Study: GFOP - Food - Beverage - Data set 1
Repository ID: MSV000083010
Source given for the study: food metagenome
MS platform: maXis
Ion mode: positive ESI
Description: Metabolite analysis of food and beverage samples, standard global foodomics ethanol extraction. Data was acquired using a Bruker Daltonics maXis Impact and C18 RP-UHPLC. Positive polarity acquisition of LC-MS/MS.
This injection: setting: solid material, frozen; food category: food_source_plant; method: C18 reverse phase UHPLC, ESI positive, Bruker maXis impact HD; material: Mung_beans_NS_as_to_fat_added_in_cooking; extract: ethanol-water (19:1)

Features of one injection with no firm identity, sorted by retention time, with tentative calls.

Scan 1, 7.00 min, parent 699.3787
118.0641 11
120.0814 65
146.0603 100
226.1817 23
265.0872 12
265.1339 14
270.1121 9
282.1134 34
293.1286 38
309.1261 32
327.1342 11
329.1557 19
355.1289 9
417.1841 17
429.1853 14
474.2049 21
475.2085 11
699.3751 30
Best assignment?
Formula candidates: C43H50F3N2O3+ 0.84. The first would be C43H49F3N2O3 as [M+H]+. Assuming C43H50F3N2O3+: fragment formulas: 474.2049 C30H27F3NO+, 417.1841 C28H24F3+, 327.1342 C16H18F3N2O2+, 309.1261 C18H17N2O3+, 282.1134 C17H16NO3+, 265.1339 C17H17N2O+, 265.0872 C17H13O3+, 226.1817 C13H24NO2+, 146.0603 C9H8NO+, 120.0814 C8H10N+. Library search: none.

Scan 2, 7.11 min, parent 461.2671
93.0713 13
95.0869 10 C7H11+
98.9853 46 H4O4P+
107.0871 9
109.1026 9 C8H13+
119.0869 7 C9H11+
121.1020 12 C9H13+
127.0163 47 C2H8O4P+
131.0864 6 C10H11+
135.1173 9 C10H15+
147.1177 7 C11H15+
149.1329 7 C11H17+
155.0110 92 C3H8O5P+
183.0428 60 C5H12O5P+
201.0540 19 C5H14O6P+
261.2220 11 C18H29O+
335.2594 100 C21H35O3+
336.2626 27
Identity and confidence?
[M+H]+ of C23H41O7P; a weak lead is CCC=CCC=CCC=CCCCCCCCC(=O)OCC(O)COP(=O)(O)OCC or something close to it. Confidence 0.52.
Possible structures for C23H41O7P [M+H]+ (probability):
CCC=CCC=CCC=CCCCCCCCC(=O)OCC(O)COP(=O)(O)OCC: 33%
CCC=CCC=CCC=CCCCCCCCC(=O)OC(CO)COP(=O)(O)OCC (in silico): 4%
none of these: 63%

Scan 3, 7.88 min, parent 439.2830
98.9870 26
127.0154 19 C2H8O4P+
155.0096 36
183.0425 38 C5H12O5P+
201.0540 4 C5H14O6P+
313.2749 100 C19H37O3+
314.2795 30
What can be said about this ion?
[M+H]+ of C21H43O7P; a weak lead is CCCCCCCCCCCCCCCC(=O)OCC(O)COP(=O)(O)OCC or something close to it. Confidence 0.69.
Possible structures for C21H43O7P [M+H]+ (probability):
CCCCCCCCCCCCCCCC(=O)OCC(O)COP(=O)(O)OCC: 69%
CCCCCCCCCCCCCCCC(=O)OCC(O)COP(=O)(OC)OC: 7%
none of these: 24%

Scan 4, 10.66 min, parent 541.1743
203.0538 19 C6H12NaO6+
281.2937 3
282.2805 6
283.2848 13
379.1235 9 C13H24NaO11+
541.1744 100 precursor
Annotation?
Ion C19H34NaO16+, likely [M+Na]+ of C19H34O16; structure open. Confidence 0.72.
Possible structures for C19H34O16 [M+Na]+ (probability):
COC1OC(COC2OC(CO)C(O)C(O)C2O)C(O)C(OC2OC(CO)C(O)C(O)C2O)C1O: 26%
COC1OC(CO)C(OC2OC(CO)C(O)C(O)C2O)C(O)C1OC1OC(CO)C(O)C(O)C1O: 8%
COC1OC(CO)C(O)C(OC2OC(CO)C(O)C(O)C2O)C1OC1OC(CO)C(O)C(O)C1O: 6%
Ciceritol, COC1C(O)C(O)C(O)C(OC2OC(COC3OC(CO)C(O)C(O)C3O)C(O)C(O)C2O)C1O: 3%
none of these: 57%

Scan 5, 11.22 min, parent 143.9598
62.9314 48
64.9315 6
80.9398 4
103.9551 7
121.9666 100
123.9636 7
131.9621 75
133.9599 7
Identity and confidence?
Reads as inorganic or metal-containing ion. Confidence 0.80.
